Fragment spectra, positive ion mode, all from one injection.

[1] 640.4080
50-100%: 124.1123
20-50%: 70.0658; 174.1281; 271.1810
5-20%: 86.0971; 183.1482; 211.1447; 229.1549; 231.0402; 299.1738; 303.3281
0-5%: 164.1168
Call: Low-mass fragments fit 174.1281 C12H16N+, 124.1123 C8H14N+, 86.0971 C5H12N+, 70.0658 C4H8N+. Retention 203 s.

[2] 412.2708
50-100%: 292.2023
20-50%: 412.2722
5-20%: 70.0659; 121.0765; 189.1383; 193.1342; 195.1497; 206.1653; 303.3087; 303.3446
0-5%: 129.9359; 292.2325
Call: Low-mass fragments fit 121.0765 C7H9N2+. Candidate ion formulas, none certain: C23H34N5O2+, score 0.42. Retention 195 s.

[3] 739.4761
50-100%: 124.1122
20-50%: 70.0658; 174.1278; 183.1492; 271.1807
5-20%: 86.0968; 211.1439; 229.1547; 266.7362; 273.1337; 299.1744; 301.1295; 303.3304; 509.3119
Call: Low-mass fragments fit 174.1278 C12H16N+, 124.1122 C8H14N+, 86.0968 C5H12N+, 70.0658 C4H8N+. Retention 209 s.

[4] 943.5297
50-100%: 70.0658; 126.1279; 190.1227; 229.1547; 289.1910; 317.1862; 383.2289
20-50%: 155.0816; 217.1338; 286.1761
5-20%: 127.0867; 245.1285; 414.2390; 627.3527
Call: Low-mass fragments fit 155.0816 C7H11N2O2+, 127.0867 C6H11N2O+, 126.1279 C8H16N+, 70.0658 C4H8N+. Retention 198 s.

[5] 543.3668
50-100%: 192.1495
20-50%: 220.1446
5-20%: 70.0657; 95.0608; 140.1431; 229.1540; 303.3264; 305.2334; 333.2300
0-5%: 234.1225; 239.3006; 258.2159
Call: Low-mass fragments fit 95.0608 C5H7N2+, 70.0657 C4H8N+. Retention 212 s.

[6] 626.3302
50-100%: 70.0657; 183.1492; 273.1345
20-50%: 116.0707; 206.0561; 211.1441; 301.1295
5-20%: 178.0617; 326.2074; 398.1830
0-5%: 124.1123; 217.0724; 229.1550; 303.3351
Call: C31H44N7O7+; most likely C31H43N7O7 as [M+H]+. No structure assigned. Retention 198 s.
Fragment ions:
  m/z 398.1830 C20H24N5O4+
  m/z 326.2074 C16H28N3O4+
  m/z 229.1550 C11H21N2O3+
  m/z 211.1441 C11H19N2O2+
  m/z 206.0561 C9H8N3O3+
  m/z 183.1492 C10H19N2O+
  m/z 178.0617 C8H8N3O2+
  m/z 116.0707 C5H10NO2+
  m/z 70.0657 C4H8N+

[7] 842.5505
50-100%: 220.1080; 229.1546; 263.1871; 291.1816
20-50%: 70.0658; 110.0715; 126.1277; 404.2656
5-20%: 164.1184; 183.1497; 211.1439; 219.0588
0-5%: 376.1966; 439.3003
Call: Low-mass fragments fit 164.1184 C9H14N3+, 126.1277 C8H16N+, 110.0715 C5H8N3+, 70.0658 C4H8N+. Retention 198 s.

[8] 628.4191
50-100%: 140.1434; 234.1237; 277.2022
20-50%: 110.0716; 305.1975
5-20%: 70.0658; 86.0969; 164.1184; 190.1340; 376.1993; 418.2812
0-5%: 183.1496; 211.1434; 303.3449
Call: Low-mass fragments fit 164.1184 C9H14N3+, 140.1434 C9H18N+, 110.0716 C5H8N3+, 86.0969 C5H12N+. Retention 209 s.

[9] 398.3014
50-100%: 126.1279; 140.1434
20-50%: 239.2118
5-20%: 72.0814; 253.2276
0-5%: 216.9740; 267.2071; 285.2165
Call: Best ion formula, uncertain: C21H40N3O4+. Retention 192 s.
Fragment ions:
  m/z 267.2071 C15H27N2O2+ loss of C6H13NO2
  m/z 253.2276 C15H29N2O+ loss of C6H11NO3
  m/z 239.2118 C14H27N2O+ loss of C7H13NO3
  m/z 140.1434 C9H18N+
  m/z 126.1279 C8H16N+
  m/z 72.0814 C4H10N+

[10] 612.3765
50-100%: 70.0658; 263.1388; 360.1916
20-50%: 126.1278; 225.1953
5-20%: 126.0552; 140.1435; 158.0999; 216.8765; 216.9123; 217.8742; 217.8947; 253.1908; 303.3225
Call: Low-mass fragments fit 140.1435 C9H18N+, 126.1278 C8H16N+, 126.0552 C6H8NO2+, 70.0658 C4H8N+. Retention 206 s.

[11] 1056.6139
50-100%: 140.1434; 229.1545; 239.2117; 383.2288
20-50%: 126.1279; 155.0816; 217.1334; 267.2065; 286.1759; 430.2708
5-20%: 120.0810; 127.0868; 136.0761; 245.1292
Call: Low-mass fragments fit 155.0816 C7H11N2O2+, 140.1434 C9H18N+, 136.0761 C8H10NO+, 127.0868 C6H11N2O+, 126.1279 C8H16N+, 120.0810 C8H10N+. Retention 210 s.

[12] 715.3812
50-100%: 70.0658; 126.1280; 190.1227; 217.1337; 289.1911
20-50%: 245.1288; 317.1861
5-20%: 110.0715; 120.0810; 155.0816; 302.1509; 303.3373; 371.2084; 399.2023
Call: Low-mass fragments fit 155.0816 C7H11N2O2+, 126.1280 C8H16N+, 120.0810 C8H10N+, 110.0715 C5H8N3+, 70.0658 C4H8N+. Retention 200 s.

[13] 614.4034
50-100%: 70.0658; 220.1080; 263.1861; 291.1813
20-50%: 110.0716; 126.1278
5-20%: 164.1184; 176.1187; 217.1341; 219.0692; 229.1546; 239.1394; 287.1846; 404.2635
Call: Low-mass fragments fit 164.1184 C9H14N3+, 126.1278 C8H16N+, 110.0716 C5H8N3+, 70.0658 C4H8N+. Retention 197 s.

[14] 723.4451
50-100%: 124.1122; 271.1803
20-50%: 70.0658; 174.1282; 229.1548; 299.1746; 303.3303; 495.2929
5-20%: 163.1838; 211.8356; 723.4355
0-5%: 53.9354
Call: Low-mass fragments fit 174.1282 C12H16N+, 124.1122 C8H14N+, 70.0658 C4H8N+. Retention 191 s.

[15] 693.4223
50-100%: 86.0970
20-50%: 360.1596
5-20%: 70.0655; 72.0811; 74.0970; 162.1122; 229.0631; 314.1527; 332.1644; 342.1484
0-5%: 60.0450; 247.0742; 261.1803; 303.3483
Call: Low-mass fragments fit 86.0970 C5H12N+, 74.0970 C4H12N+, 72.0811 C4H10N+, 70.0655 C4H8N+. Retention 194 s.

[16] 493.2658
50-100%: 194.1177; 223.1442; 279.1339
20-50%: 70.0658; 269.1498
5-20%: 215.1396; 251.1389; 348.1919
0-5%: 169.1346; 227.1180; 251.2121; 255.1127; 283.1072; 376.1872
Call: C24H37N4O7+; most likely C24H36N4O7 as [M+H]+. No structure assigned. Retention 191 s.
Fragment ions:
  m/z 376.1872 C19H26N3O5+ loss of C5H11NO2
  m/z 348.1919 C18H26N3O4+ loss of C6H11NO3
  m/z 279.1339 C14H19N2O4+
  m/z 269.1498 C13H21N2O4+
  m/z 251.2121 C15H27N2O+
  m/z 251.1389 C13H19N2O3+
  m/z 223.1442 C12H19N2O2+
  m/z 215.1396 C10H19N2O3+
  m/z 194.1177 C11H16NO2+
  m/z 70.0658 C4H8N+

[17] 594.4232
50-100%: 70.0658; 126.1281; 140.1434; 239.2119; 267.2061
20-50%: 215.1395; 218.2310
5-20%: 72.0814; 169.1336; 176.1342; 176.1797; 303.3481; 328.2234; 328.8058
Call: Low-mass fragments fit 169.1336 C9H17N2O+, 140.1434 C9H18N+, 126.1281 C8H16N+, 72.0814 C4H10N+, 70.0658 C4H8N+. Retention 207 s.

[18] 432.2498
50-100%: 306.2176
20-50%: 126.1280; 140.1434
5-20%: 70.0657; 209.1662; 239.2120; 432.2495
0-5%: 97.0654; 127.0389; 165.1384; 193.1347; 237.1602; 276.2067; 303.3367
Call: Low-mass fragments fit 140.1434 C9H18N+, 126.1280 C8H16N+, 70.0657 C4H8N+. Retention 195 s.

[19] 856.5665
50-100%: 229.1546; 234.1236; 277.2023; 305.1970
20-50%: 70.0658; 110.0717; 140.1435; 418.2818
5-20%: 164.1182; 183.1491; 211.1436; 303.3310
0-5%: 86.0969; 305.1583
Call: Low-mass fragments fit 164.1182 C9H14N3+, 140.1435 C9H18N+, 110.0717 C5H8N3+, 70.0658 C4H8N+. Retention 206 s.

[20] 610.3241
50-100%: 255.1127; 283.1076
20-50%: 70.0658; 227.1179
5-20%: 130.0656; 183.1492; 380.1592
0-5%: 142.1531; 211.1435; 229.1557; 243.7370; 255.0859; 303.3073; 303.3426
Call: Best ion formula, uncertain: C32H44N5O7+. Retention 195 s.
Fragment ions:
  m/z 380.1592 C18H24N2O7+•
  m/z 283.1076 C16H15N2O3+
  m/z 255.1127 C15H15N2O2+
  m/z 227.1179 C14H15N2O+
  m/z 183.1492 C10H19N2O+
  m/z 130.0656 C9H8N+
  m/z 70.0658 C4H8N+

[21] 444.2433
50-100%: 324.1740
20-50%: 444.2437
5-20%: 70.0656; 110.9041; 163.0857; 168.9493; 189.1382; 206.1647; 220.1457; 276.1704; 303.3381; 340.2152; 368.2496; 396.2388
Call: Low-mass fragments fit 70.0656 C4H8N+. Retention 196 s.

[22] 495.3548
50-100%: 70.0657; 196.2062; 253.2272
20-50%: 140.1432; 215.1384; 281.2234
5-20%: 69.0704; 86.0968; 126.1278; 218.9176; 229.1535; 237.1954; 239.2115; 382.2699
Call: Low-mass fragments fit 126.1278 C8H16N+, 86.0968 C5H12N+, 70.0657 C4H8N+, 69.0704 C5H9+. Retention 204 s.

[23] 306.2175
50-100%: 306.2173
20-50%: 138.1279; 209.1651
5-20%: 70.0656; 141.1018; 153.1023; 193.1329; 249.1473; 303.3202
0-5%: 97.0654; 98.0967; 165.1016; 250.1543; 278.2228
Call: C17H28N3O2+; most likely C17H27N3O2 as [M+H]+. No structure assigned. Retention 212 s.
Fragment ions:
  m/z 306.2173 C17H28N3O2+ precursor
  m/z 278.2228 C16H28N3O+ loss of CO
  m/z 249.1473 C13H19N3O2+•
  m/z 209.1651 C12H21N2O+ loss of C5H7NO
  m/z 153.1023 C8H13N2O+ loss of C9H15NO
  m/z 141.1018 C7H13N2O+ loss of C10H15NO
  m/z 138.1279 C9H16N+ loss of C8H12N2O2
  m/z 98.0967 C6H12N+
  m/z 97.0654 C6H9O+
  m/z 70.0656 C4H8N+

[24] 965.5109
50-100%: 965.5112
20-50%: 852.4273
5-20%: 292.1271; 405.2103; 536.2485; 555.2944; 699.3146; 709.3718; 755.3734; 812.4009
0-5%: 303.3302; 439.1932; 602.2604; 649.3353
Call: Best ion formula, uncertain: C50H70N8NaO10+. Retention 200 s.
Fragment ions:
  m/z 965.5112 C50H70N8NaO10+ precursor
  m/z 852.4273 C44H59N7NaO9+ loss of C6H11NO
  m/z 812.4009 C43H54N7O9+ loss of C7H16NNaO
  m/z 292.1271 C12H19N3NaO4+

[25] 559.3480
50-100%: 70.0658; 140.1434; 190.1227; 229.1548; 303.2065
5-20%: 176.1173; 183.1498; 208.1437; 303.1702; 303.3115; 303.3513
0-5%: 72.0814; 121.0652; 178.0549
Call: Low-mass fragments fit 140.1434 C9H18N+, 70.0658 C4H8N+. Retention 201 s.

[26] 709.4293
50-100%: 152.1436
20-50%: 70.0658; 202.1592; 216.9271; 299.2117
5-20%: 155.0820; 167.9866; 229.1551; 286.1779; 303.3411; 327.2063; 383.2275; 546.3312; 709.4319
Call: Low-mass fragments fit 155.0820 C7H11N2O2+, 152.1436 C10H18N+, 70.0658 C4H8N+. Retention 195 s.

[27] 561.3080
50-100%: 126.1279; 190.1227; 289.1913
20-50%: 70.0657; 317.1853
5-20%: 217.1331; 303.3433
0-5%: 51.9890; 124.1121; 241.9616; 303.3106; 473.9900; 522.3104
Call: Low-mass fragments fit 126.1279 C8H16N+, 70.0657 C4H8N+. Retention 200 s.

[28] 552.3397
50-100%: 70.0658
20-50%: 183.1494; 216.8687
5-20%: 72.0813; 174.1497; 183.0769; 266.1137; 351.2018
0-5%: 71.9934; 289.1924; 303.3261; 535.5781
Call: Low-mass fragments fit 174.1497 C9H20NO2+, 72.0813 C4H10N+, 70.0658 C4H8N+. Retention 204 s.

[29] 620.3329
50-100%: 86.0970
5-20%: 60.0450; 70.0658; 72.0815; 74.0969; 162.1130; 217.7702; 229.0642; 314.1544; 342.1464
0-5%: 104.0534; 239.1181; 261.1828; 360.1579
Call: Low-mass fragments fit 162.1130 C7H16NO3+, 86.0970 C5H12N+, 74.0969 C4H12N+, 70.0658 C4H8N+, 60.0450 C2H6NO+. Candidate ion formulas, none certain: C35H46N3O7+, score 0.25. Retention 193 s.

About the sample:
Source: Staphylococcus
Instrument: Q Exactive HF
Study design: Butanol-extracted peptides from bacterial culture supernatants of Staphylococcus were analysed by non-targeted LC-MS/MS. The design includes heterologous expression of an antimicrobial peptide gene cluster and knockouts of individual cluster genes, plus cultures in different media.
Preparation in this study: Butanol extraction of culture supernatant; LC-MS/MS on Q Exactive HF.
Medium: TSB
Data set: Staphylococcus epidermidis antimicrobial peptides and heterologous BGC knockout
